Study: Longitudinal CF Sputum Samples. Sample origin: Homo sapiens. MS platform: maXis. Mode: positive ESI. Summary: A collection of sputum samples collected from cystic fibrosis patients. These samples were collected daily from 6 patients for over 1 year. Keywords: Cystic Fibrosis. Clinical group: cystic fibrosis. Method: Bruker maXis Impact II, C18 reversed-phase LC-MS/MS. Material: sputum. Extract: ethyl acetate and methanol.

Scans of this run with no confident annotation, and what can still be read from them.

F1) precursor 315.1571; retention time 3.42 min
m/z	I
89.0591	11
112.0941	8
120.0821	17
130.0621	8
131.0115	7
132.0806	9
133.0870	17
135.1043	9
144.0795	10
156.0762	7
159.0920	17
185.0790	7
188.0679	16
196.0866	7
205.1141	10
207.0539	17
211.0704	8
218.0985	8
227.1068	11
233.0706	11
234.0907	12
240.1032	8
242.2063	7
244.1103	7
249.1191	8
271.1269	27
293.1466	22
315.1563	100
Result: Fragments with one fitting formula: 159.0920 C10H11N2+, 133.0870 C6H13O3+, 132.0806 C9H10N+. Commonly read as 159.0920 (tryptophan immonium), 133.0870 (polyethylene glycol unit), though other structures fit. No confident formula. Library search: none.

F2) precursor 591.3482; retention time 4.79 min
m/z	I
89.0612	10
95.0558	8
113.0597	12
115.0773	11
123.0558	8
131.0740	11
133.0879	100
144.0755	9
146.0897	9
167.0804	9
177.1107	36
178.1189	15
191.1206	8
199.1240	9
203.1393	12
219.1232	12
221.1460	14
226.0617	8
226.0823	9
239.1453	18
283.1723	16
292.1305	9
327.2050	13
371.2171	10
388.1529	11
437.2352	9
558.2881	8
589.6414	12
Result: Tentative composition C29H47N6O7+. Another ion of the same compound would help confirm this.

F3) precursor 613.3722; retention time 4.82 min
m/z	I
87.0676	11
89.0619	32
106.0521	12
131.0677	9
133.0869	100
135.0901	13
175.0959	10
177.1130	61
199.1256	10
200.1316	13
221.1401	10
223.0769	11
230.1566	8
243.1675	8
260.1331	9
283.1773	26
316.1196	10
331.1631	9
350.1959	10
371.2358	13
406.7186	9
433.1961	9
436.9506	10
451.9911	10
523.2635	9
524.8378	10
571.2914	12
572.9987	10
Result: Fragments with one fitting formula: 133.0869 C6H13O3+. Commonly read as 133.0869 (polyethylene glycol unit), though other structures fit. No confident formula. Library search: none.
